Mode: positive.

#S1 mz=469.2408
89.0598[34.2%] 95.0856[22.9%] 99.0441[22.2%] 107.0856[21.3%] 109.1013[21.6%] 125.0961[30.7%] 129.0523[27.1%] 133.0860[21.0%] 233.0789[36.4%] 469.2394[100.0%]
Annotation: Ion formula probably C22H38NaO9+. Observed at 195 s.
Peak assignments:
  m/z 89.0598 C4H9O2+
  m/z 95.0856 C7H11+
  m/z 99.0441 C5H7O2+
  m/z 107.0856 C8H11+
  m/z 109.1013 C8H13+
  m/z 125.0961 C8H13O+
  m/z 129.0523 C4H10NaO3+
  m/z 133.0860 C6H13O3+
  m/z 233.0789 C11H14NaO4+
  m/z 469.2394 C22H38NaO9+ (precursor)

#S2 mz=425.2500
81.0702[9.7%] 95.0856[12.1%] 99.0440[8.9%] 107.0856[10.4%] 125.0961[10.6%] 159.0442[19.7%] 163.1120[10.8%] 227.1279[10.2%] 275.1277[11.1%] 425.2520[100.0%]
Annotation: Ion formula probably C23H37O7+. This scan alone may not settle the call. (p = 0.58). Observed at 195 s.
Peak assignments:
  m/z 81.0702 C6H9+
  m/z 95.0856 C7H11+
  m/z 99.0440 C5H7O2+
  m/z 107.0856 C8H11+
  m/z 125.0961 C8H13O+
  m/z 159.0442 C10H7O2+
  m/z 163.1120 C11H15O+
  m/z 227.1279 C12H19O4+
  m/z 425.2520 C23H37O7+ (precursor)

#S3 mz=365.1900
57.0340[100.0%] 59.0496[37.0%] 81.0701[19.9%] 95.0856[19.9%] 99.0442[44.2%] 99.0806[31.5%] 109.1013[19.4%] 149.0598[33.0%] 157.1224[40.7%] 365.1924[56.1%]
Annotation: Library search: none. Formula candidates: C19H29N2O3S+ (96% of fragment height). By mass alone: 109.1013 C8H13+, 95.0856 C7H11+, 81.0701 C6H9+, 59.0496 C3H7O+, 57.0340 C3H5O+. Observed at 196 s.

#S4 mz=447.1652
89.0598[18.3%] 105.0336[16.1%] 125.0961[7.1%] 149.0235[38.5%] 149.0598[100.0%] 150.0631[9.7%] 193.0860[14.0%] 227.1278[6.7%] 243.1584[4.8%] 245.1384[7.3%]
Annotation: Ion formula probably C23H27O9+. (p = 0.60). Observed at 197 s.
Peak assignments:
  m/z 89.0598 C4H9O2+
  m/z 105.0336 C7H5O+
  m/z 125.0961 C8H13O+
  m/z 149.0235 C8H5O3+
  m/z 149.0598 C9H9O2+
  m/z 193.0860 C11H13O3+
  m/z 227.1278 C12H19O4+
  m/z 245.1384 C12H21O5+

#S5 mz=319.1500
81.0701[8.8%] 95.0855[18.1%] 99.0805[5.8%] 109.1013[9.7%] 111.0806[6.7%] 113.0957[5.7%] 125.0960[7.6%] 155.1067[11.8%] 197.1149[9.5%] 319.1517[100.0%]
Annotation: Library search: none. Formula candidates: C13H23N2O7+ (96% of fragment height). By mass alone: 109.1013 C8H13+, 95.0855 C7H11+, 81.0701 C6H9+. Observed at 198 s.

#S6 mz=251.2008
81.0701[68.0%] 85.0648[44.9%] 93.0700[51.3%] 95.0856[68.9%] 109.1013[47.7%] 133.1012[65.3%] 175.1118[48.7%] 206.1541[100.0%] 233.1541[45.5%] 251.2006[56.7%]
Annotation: Ion C16H27O2+, likely [M+H]+ of C16H26O2; structure open. (p = 0.74). Observed at 198 s.
Peak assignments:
  m/z 81.0701 C6H9+
  m/z 85.0648 C5H9O+
  m/z 93.0700 C7H9+
  m/z 95.0856 C7H11+
  m/z 109.1013 C8H13+
  m/z 133.1012 C10H13+
  m/z 251.2006 C16H27O2+ (precursor)

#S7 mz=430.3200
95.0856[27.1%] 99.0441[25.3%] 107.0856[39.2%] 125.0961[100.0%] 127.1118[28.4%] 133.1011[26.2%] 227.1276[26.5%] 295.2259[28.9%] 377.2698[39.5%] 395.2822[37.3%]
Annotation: Ion formula probably C23H44NO6+. This scan alone may not settle the call. (p = 0.74). Observed at 198 s.
Peak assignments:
  m/z 95.0856 C7H11+
  m/z 99.0441 C5H7O2+
  m/z 107.0856 C8H11+
  m/z 125.0961 C8H13O+
  m/z 127.1118 C8H15O+
  m/z 133.1011 C10H13+
  m/z 227.1276 C12H19O4+
  m/z 295.2259 C18H31O3+
  m/z 377.2698 C23H37O4+
  m/z 395.2822 C23H39O5+

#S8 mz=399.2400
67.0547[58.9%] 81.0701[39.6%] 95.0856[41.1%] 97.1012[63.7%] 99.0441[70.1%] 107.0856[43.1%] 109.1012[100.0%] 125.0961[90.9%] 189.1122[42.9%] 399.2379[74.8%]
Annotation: Ion formula probably C21H35O7+. This scan alone may not settle the call. (p = 0.76). Observed at 199 s.
Peak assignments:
  m/z 67.0547 C5H7+
  m/z 81.0701 C6H9+
  m/z 95.0856 C7H11+
  m/z 97.1012 C7H13+
  m/z 99.0441 C5H7O2+
  m/z 107.0856 C8H11+
  m/z 109.1012 C8H13+
  m/z 125.0961 C8H13O+
  m/z 189.1122 C9H17O4+
  m/z 399.2379 C21H35O7+ (precursor)

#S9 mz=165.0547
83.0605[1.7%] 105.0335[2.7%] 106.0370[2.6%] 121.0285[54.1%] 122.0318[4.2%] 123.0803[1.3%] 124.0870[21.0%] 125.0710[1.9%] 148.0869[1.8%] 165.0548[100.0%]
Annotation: Ion formula probably C9H9O3+. (p = 0.67). Observed at 200 s.
Peak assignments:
  m/z 105.0335 C7H5O+
  m/z 121.0285 C7H5O2+
  m/z 165.0548 C9H9O3+ (precursor)

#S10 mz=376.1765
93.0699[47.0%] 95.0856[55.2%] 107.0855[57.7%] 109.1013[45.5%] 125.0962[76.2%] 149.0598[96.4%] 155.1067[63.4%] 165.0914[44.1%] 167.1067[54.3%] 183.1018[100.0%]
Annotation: Ion formula probably C20H26NO6+. This scan alone may not settle the call. (p = 0.78). Observed at 200 s.
Peak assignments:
  m/z 93.0699 C7H9+
  m/z 95.0856 C7H11+
  m/z 107.0855 C8H11+
  m/z 109.1013 C8H13+
  m/z 125.0962 C8H13O+
  m/z 149.0598 C9H9O2+
  m/z 155.1067 C9H15O2+
  m/z 165.0914 C10H13O2+
  m/z 167.1067 C10H15O2+
  m/z 183.1018 C10H15O3+

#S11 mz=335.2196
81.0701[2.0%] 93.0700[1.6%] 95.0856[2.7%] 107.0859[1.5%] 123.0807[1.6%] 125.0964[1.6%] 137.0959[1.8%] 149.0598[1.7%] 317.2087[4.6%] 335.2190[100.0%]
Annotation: Ion formula probably C18H32NaO4+. (p = 0.78). Observed at 200 s.
Peak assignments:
  m/z 81.0701 C6H9+
  m/z 93.0700 C7H9+
  m/z 95.0856 C7H11+
  m/z 107.0859 C8H11+
  m/z 123.0807 C8H11O+
  m/z 125.0964 C8H13O+
  m/z 137.0959 C9H13O+
  m/z 149.0598 C9H9O2+
  m/z 317.2087 C18H30NaO3+
  m/z 335.2190 C18H32NaO4+ (precursor)

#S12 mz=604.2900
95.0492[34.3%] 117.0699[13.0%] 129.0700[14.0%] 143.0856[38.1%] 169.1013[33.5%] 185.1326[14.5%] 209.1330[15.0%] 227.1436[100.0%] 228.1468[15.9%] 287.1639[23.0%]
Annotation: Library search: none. Formula candidates: C35H42NO8+ (95% of fragment height). By mass alone: 169.1013 C13H13+, 143.0856 C11H11+, 129.0700 C10H9+, 117.0699 C9H9+. Observed at 200 s.

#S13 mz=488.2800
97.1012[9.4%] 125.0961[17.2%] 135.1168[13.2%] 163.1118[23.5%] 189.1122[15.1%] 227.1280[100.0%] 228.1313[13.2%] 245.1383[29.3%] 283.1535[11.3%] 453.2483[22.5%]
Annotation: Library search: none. Formula: undetermined. By mass alone: 135.1168 C10H15+, 97.1012 C7H13+. Observed at 201 s.

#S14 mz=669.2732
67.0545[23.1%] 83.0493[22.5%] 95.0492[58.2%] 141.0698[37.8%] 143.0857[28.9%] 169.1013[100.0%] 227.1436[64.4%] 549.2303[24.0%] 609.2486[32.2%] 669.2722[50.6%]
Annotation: Ion C30H46NaO15+, likely [M+Na]+ of C30H46O15; structure open. Another ion of the same compound would help confirm this. (p = 0.86). Observed at 201 s.
Peak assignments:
  m/z 67.0545 C5H7+
  m/z 83.0493 C5H7O+
  m/z 95.0492 C6H7O+
  m/z 141.0698 C11H9+
  m/z 143.0857 C11H11+
  m/z 169.1013 C13H13+
  m/z 227.1436 C16H19O+
  m/z 609.2486 C28H42NaO13+
  m/z 669.2722 C30H46NaO15+ (precursor)

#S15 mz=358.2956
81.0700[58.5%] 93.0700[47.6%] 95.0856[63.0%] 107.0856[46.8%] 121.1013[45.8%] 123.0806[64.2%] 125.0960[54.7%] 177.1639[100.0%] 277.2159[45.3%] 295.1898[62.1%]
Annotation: Ion C20H40NO4+, likely [M+NH4]+ of C20H36O4; structure open. This scan alone may not settle the call. (p = 0.77). Observed at 201 s.
Peak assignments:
  m/z 81.0700 C6H9+
  m/z 93.0700 C7H9+
  m/z 95.0856 C7H11+
  m/z 107.0856 C8H11+
  m/z 121.1013 C9H13+
  m/z 123.0806 C8H11O+
  m/z 125.0960 C8H13O+
  m/z 177.1639 C13H21+
  m/z 277.2159 C18H29O2+

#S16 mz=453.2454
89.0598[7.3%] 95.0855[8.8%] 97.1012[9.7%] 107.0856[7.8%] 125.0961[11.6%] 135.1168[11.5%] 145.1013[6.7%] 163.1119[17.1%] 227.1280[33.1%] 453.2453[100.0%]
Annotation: Ion formula probably C24H37O8+. Another ion of the same compound would help confirm this. (p = 0.65). Observed at 202 s.
Peak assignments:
  m/z 89.0598 C4H9O2+
  m/z 95.0855 C7H11+
  m/z 97.1012 C7H13+
  m/z 107.0856 C8H11+
  m/z 125.0961 C8H13O+
  m/z 135.1168 C10H15+
  m/z 145.1013 C11H13+
  m/z 163.1119 C11H15O+
  m/z 227.1280 C12H19O4+
  m/z 453.2453 C24H37O8+ (precursor)

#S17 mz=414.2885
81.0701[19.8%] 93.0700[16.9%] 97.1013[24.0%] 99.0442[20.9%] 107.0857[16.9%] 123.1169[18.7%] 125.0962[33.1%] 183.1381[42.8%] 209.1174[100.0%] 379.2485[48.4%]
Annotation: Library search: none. Formula: undetermined. By mass alone: 123.1169 C9H15+, 107.0857 C8H11+, 97.1013 C7H13+, 93.0700 C7H9+, 81.0701 C6H9+. Observed at 202 s.

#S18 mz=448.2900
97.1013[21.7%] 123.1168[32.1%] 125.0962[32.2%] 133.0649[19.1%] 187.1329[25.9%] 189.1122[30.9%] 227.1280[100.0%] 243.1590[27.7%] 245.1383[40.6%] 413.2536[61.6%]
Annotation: Ion formula probably C22H42NO8+. Observed at 202 s.
Peak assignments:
  m/z 97.1013 C7H13+
  m/z 123.1168 C9H15+
  m/z 125.0962 C8H13O+
  m/z 133.0649 C9H9O+
  m/z 187.1329 C10H19O3+
  m/z 189.1122 C9H17O4+
  m/z 227.1280 C12H19O4+
  m/z 243.1590 C13H23O4+
  m/z 245.1383 C12H21O5+
  m/z 413.2536 C22H37O7+

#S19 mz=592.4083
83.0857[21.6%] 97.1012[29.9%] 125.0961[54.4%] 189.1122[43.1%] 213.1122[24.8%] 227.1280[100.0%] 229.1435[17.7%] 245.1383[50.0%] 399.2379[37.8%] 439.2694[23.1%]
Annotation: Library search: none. Formula: undetermined. By mass alone: 97.1012 C7H13+, 83.0857 C6H11+. Observed at 203 s.

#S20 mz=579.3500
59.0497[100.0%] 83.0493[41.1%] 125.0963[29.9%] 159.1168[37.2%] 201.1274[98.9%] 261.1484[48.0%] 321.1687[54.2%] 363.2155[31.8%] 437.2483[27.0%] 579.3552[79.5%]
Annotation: The ion is C32H51O9+. This scan alone may not settle the call. (p = 0.93). Observed at 203 s.
Peak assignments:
  m/z 59.0497 C3H7O+
  m/z 83.0493 C5H7O+
  m/z 125.0963 C8H13O+
  m/z 159.1168 C12H15+
  m/z 201.1274 C14H17O+
  m/z 261.1484 C16H21O3+
  m/z 321.1687 C18H25O5+
  m/z 363.2155 C21H31O5+
  m/z 579.3552 C32H51O9+ (precursor)

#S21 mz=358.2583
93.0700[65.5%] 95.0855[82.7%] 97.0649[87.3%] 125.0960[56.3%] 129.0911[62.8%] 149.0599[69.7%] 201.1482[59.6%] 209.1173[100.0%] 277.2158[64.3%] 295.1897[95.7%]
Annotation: Ion formula probably C19H36NO5+. (p = 0.56). Observed at 204 s.
Peak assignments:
  m/z 93.0700 C7H9+
  m/z 95.0855 C7H11+
  m/z 97.0649 C6H9O+
  m/z 125.0960 C8H13O+
  m/z 129.0911 C7H13O2+
  m/z 149.0599 C9H9O2+
  m/z 201.1482 C11H21O3+
  m/z 277.2158 C18H29O2+
  m/z 295.1897 C17H27O4+

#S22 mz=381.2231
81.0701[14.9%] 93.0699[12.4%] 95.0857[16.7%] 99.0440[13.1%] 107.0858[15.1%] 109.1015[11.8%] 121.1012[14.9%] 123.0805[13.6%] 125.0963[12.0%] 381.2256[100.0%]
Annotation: Ion formula probably C19H34NaO6+. Another ion of the same compound would help confirm this. (p = 0.87). Observed at 204 s.
Peak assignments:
  m/z 81.0701 C6H9+
  m/z 93.0699 C7H9+
  m/z 95.0857 C7H11+
  m/z 99.0440 C5H7O2+
  m/z 107.0858 C8H11+
  m/z 109.1015 C8H13+
  m/z 121.1012 C9H13+
  m/z 123.0805 C8H11O+
  m/z 125.0963 C8H13O+
  m/z 381.2256 C19H34NaO6+ (precursor)

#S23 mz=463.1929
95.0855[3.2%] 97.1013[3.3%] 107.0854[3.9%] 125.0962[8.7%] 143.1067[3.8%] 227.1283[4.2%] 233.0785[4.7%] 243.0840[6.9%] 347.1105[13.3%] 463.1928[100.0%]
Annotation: Ion formula probably C22H32NaO9+. This scan alone may not settle the call. (p = 0.86). Observed at 205 s.
Peak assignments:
  m/z 95.0855 C7H11+
  m/z 97.1013 C7H13+
  m/z 107.0854 C8H11+
  m/z 125.0962 C8H13O+
  m/z 143.1067 C8H15O2+
  m/z 227.1283 C12H19O4+
  m/z 233.0785 C11H14NaO4+
  m/z 243.0840 C9H16NaO6+
  m/z 347.1105 C16H20NaO7+
  m/z 463.1928 C22H32NaO9+ (precursor)

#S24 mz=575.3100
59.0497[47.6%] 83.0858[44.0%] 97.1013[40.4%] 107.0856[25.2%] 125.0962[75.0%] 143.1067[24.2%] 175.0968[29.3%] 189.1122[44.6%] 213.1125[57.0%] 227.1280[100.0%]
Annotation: Ion formula probably C28H47O12+. Observed at 205 s.
Peak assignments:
  m/z 59.0497 C3H7O+
  m/z 83.0858 C6H11+
  m/z 97.1013 C7H13+
  m/z 107.0856 C8H11+
  m/z 125.0962 C8H13O+
  m/z 143.1067 C8H15O2+
  m/z 175.0968 C8H15O4+
  m/z 189.1122 C9H17O4+
  m/z 213.1125 C11H17O4+
  m/z 227.1280 C12H19O4+

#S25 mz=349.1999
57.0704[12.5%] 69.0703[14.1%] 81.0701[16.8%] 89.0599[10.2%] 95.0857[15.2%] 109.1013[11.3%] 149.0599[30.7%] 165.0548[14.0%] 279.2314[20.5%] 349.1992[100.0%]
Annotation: Ion formula probably C20H29O5+. This scan alone may not settle the call. (p = 0.79). Observed at 205 s.
Peak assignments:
  m/z 57.0704 C4H9+
  m/z 69.0703 C5H9+
  m/z 81.0701 C6H9+
  m/z 95.0857 C7H11+
  m/z 109.1013 C8H13+
  m/z 149.0599 C9H9O2+
  m/z 165.0548 C9H9O3+
  m/z 349.1992 C20H29O5+ (precursor)

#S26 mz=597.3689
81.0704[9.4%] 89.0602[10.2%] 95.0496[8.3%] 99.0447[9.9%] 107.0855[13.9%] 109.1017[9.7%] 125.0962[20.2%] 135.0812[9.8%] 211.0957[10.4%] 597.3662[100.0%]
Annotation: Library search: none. Formula: undetermined. By mass alone: 135.0812 C9H11O+, 109.1017 C8H13+, 107.0855 C8H11+, 89.0602 C4H9O2+, 81.0704 C6H9+. Observed at 205 s.

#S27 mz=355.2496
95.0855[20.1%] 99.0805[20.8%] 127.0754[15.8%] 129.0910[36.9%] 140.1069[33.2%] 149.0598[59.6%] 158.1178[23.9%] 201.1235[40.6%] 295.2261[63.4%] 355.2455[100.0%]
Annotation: Ion formula probably C20H35O5+. This scan alone may not settle the call. (p = 0.72). Observed at 205 s.
Peak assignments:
  m/z 95.0855 C7H11+
  m/z 99.0805 C6H11O+
  m/z 127.0754 C7H11O2+
  m/z 129.0910 C7H13O2+
  m/z 149.0598 C9H9O2+
  m/z 295.2261 C18H31O3+
  m/z 355.2455 C20H35O5+ (precursor)

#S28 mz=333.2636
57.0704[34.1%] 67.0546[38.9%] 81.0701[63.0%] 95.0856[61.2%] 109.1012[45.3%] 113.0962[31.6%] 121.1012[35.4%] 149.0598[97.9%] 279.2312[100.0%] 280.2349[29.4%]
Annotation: [M+H]+ of C18H36O5; a weak lead is 9,10,11-trihydroxyoctadecanoic acid, CCCCCCCC(O)C(O)C(O)CCCCCCCC(=O)O or something close to it. (p = 0.68). Observed at 206 s.
Candidates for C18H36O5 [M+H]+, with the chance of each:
  9,10,11-trihydroxyoctadecanoic acid, CCCCCCCC(O)C(O)C(O)CCCCCCCC(=O)O: 0.12
  Isophloionolic acid, O=C(O)CCCCCCCC(O)C(O)CCCCCCCCO: 0.05
  9,10,12-trihydroxyoctadecanoic acid, CCCCCCC(O)CC(O)C(O)CCCCCCCC(=O)O: 0.03
  other: 0.80
Peak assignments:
  m/z 57.0704 C4H9+
  m/z 67.0546 C5H7+
  m/z 81.0701 C6H9+
  m/z 95.0856 C7H11+
  m/z 109.1012 C8H13+
  m/z 113.0962 C7H13O+
  m/z 121.1012 C9H13+
  m/z 279.2312 C18H31O2+

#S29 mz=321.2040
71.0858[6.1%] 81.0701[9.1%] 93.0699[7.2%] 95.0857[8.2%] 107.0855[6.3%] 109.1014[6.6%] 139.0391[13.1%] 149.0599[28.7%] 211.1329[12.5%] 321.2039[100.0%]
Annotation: Ion C19H29O4+, likely [M+H]+ of C19H28O4; structure open. This scan alone may not settle the call. (p = 0.75). Observed at 206 s.
Peak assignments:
  m/z 71.0858 C5H11+
  m/z 81.0701 C6H9+
  m/z 93.0699 C7H9+
  m/z 95.0857 C7H11+
  m/z 107.0855 C8H11+
  m/z 109.1014 C8H13+
  m/z 139.0391 C7H7O3+
  m/z 149.0599 C9H9O2+
  m/z 211.1329 C12H19O3+
  m/z 321.2039 C19H29O4+ (precursor)

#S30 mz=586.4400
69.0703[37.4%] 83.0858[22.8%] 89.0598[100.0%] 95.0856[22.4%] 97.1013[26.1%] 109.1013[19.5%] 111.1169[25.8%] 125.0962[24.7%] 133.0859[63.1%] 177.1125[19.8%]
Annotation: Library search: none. Formula candidates: C31H60N3O7+ (100% of fragment height). By mass alone: 111.1169 C8H15+, 109.1013 C8H13+, 97.1013 C7H13+, 95.0856 C7H11+, 89.0598 C4H9O2+, 83.0858 C6H11+, 69.0703 C5H9+. Observed at 207 s.

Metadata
Sample origin: Homo sapiens
Acquired on: Q Exactive
Sample metadata: extract: ethanol-water (9:1); method: C18 reverse phase, positive ESI, Q Exactive; material: oral cavity swab
Keywords: SEED, untargeted metabolomics, fecal
Repository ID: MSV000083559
